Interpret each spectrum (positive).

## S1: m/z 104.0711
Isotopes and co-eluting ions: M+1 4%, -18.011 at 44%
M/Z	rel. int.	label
57.0343	2
58.0659	100	C3H8N+ (loss of CH2O2)
61.0113	1
86.0606	11	C4H8NO+ (loss of H2O)
87.0447	3
104.0709	13	C4H10NO2+ (precursor)
Annotation: Likely 3-aminoisobutanoic acid, CC(CN)C(=O)O (C4H9NO2, [M+H]+). It comes off at 6.8 min. CE 35.
Possible structures for C4H9NO2 [M+H]+ (probability): 0.70 3-aminoisobutanoic acid, CC(CN)C(=O)O; 0.30 something else

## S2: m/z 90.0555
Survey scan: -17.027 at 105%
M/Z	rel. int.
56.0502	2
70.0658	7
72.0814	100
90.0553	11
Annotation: The ion is C3H8NO2+. Much of the strong signal is not assigned to this ion. It comes off at 6.4 min. CE 35.

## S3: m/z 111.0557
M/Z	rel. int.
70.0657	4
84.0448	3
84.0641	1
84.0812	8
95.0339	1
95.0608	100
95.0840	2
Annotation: Small ions: 95.0608 C5H7N2+. Candidate ion formulas, none certain: C5H7N2O+ 0.58. Top candidate: [M+H]+ of C5H6N2O. It comes off at 6.6 min. CE 35.

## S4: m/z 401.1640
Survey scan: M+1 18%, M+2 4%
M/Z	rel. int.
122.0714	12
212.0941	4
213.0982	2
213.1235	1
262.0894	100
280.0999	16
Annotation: Candidate ion formulas, none certain: C20H25N4O3S+ 0.81. Under C20H25N4O3S+: peaks explained: 280.0999 C14H18NO3S+, 262.0894 C14H16NO2S+, 122.0714 C6H8N3+. It comes off at 6.0 min. CE 35.

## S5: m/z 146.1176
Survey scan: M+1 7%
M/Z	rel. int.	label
58.0656	1
60.0815	15	C3H10N+ (loss of C4H6O2)
72.0813	3	C4H10N+ (loss of C3H6O2)
87.0238	1
87.0445	41	C4H7O2+ (loss of C3H9N)
87.0678	1
90.0555	1
100.0219	4
100.0760	1
102.0555	1
105.0008	1
112.1125	1
119.0492	2
123.9643	2
128.0708	1
129.1385	1
146.1174	100	C7H16NO2+ (precursor)
Annotation: [M]+ of C7H16NO2; best candidate, uncertain: Acetylcholine, CC(=O)OCC[N+](C)(C)C. Likely class: Organonitrogen compounds. It comes off at 6.4 min. CE 35.
Possible structures for C7H16NO2 [M]+ (probability): 0.69 Acetylcholine, CC(=O)OCC[N+](C)(C)C; 0.05 Deoxycarnitine, C[N+](C)(C)CCCC(=O)O; 0.26 something else

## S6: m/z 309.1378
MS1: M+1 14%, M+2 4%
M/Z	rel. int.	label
81.0454	2
122.0714	49	C6H8N3+
140.0528	2
169.9992	1
170.0633	100	C8H12NOS+
170.0937	1
170.1190	1
188.0739	88	C8H14NO2S+
188.1419	1
Annotation: Tentatively Cc1ncc(C[n+]2c(CCO)sc(CCO)c2C)c(N)n1 or a related isomer (C14H21N4O2S, [M]+). Likely class: Diazines. It comes off at 6.5 min. CE 35.
Possible structures for C14H21N4O2S [M]+ (probability): 0.44 Cc1ncc(C[n+]2c(CCO)sc(CCO)c2C)c(N)n1; 0.56 something else

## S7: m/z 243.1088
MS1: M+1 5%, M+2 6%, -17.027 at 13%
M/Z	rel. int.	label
70.0658	56	C4H8N+
72.0814	74	C4H10N+
110.0715	31	C5H8N3+
111.0684	6
111.0753	28
112.0508	100	C4H6N3O+
130.0503	11	C5H8NO3+
147.0761	29	C5H11N2O3+ (loss of C4H4N2O)
147.1132	4
152.0320	6
153.0858	4
156.0766	20	C6H10N3O2+ (loss of C3H5NO2)
157.0808	26
198.1110	9
199.0585	5
209.0562	5
226.0686	14
226.1034	14
Annotation: Tentative composition C9H15N4O4+. It comes off at 6.7 min. CE 35.

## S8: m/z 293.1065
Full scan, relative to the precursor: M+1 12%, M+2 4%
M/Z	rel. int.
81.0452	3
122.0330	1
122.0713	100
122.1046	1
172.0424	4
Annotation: Small ions: 122.0713 C6H8N3+. Candidate ion formulas, none certain: C13H17N4O2S+ 0.76. Top candidate: [M+H]+ of C13H16N4O2S. It comes off at 6.0 min. CE 35.

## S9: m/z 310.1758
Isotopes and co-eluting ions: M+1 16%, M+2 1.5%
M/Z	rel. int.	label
70.0657	44	C4H8N+
98.0604	11	C5H8NO+
116.0708	13	C5H10NO2+
126.0550	17	C6H8NO2+
167.1177	5	C9H15N2O+
195.1128	6	C10H15N2O2+
213.1232	100	C10H17N2O3+ (loss of C5H7NO)
213.1576	1
213.2078	1
310.1755	4	C15H24N3O4+ (precursor)
Annotation: Tentatively Pro-Pro-Pro, O=C(O)C1CCCN1C(=O)C1CCCN1C(=O)C1CCCN1 or a related isomer (C15H23N3O4, [M+H]+). It comes off at 5.9 min. CE 35.
Possible structures for C15H23N3O4 [M+H]+ (probability): 0.46 Pro-Pro-Pro, O=C(O)C1CCCN1C(=O)C1CCCN1C(=O)C1CCCN1; 0.54 something else

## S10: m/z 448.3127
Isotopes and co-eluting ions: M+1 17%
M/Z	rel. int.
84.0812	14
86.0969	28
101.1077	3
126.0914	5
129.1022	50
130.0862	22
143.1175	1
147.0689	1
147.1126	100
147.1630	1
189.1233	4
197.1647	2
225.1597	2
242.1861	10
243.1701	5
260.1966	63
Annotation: Small ions: 147.1126 C6H15N2O2+, 86.0969 C5H12N+, 84.0812 C5H10N+. Candidate ion formulas, none certain: C20H42N5O6+ 0.46. It comes off at 6.1 min. CE 35.

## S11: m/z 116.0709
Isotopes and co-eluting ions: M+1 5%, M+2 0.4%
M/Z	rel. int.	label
70.0657	20	C4H8N+ (loss of CH2O2)
71.0690	2
72.0813	100	C4H10N+ (loss of CO2)
Annotation: [M+H]+ of C5H9NO2; best candidate, uncertain: Proline, O=C(O)C1CCCN1. It comes off at 6.2 min. CE 35.
Possible structures for C5H9NO2 [M+H]+ (probability): 0.61 Proline, O=C(O)C1CCCN1; 0.05 2-imino-3-methylbutanoic acid, CC(C)C(=N)C(=O)O; 0.04 2-iminopentanoic acid, CCCC(=N)C(=O)O; 0.30 something else

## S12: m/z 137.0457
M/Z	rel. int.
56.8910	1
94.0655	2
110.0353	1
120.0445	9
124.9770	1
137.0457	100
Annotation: Likely formula C5H4N4O ([M+H]+, ion C5H5N4O+). It comes off at 5.9 min. CE 35.

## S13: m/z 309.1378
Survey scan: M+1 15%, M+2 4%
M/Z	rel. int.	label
81.0452	2
122.0714	49	C6H8N3+
124.0868	1
140.0527	3
170.0633	100	C8H12NOS+
170.0937	1
170.1211	1
188.0739	86	C8H14NO2S+
188.1094	1
188.1418	1
Annotation: Tentatively Cc1ncc(C[n+]2c(CCO)sc(CCO)c2C)c(N)n1 or a related isomer (C14H21N4O2S, [M]+). Likely class: Diazines. It comes off at 6.9 min. CE 35.
Possible structures for C14H21N4O2S [M]+ (probability): 0.44 Cc1ncc(C[n+]2c(CCO)sc(CCO)c2C)c(N)n1; 0.56 something else

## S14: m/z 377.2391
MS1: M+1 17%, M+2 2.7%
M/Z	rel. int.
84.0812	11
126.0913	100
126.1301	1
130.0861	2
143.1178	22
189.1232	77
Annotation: The ion at 189.1232 would be the monomer if this is a proton-bound dimer. Candidate ion formulas, none certain: C16H33N4O6+ 0.88. Top candidate: [M+H]+ of C16H32N4O6. Under C16H33N4O6+: peaks explained: 189.1232 C8H17N2O3+, 143.1178 C7H15N2O+, 126.0913 C7H12NO+, 84.0812 C5H10N+. It comes off at 5.9 min. CE 35.

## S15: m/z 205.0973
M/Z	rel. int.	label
72.0451	4
74.0243	13	C2H4NO2+
82.0656	100	C5H8N+
110.0602	3
114.0915	9
116.0708	13	C5H10NO2+ (loss of C6H3N)
124.0757	75	C7H10NO+ (loss of C4H3NO)
125.0427	4
128.0707	10	C6H10NO2+ (loss of C5H3N)
141.1021	60
142.0862	4
144.0807	5	C10H10N+ (loss of CH3NO2)
145.0967	4
146.0599	31	C9H8NO+ (loss of C2H5NO)
159.0921	3
170.0807	5
187.1077	28
188.0704	33	C11H10NO2+ (loss of NH3)
Annotation: Likely Tryptophan, NC(Cc1c[nH]c2ccccc12)C(=O)O (C11H12N2O2, [M+H]+). The spectrum may be mixed. It comes off at 6.3 min. CE 35.
Possible structures for C11H12N2O2 [M+H]+ (probability): 0.81 Tryptophan, NC(Cc1c[nH]c2ccccc12)C(=O)O; 0.19 something else

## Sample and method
Organism or sample type: Saccharomyces cerevisiae
Acquired on: Thermo Q Exactive Orbitrap
Extract: 80% methanol
Medium: yeast Synthetic Complete Medium
Material: yeast cells
Genotype: histone H3 H113N mutant
Project: A pathogenic role for histone H3 copper reductase activity in a yeast model of Friedreich’s Ataxia
Repository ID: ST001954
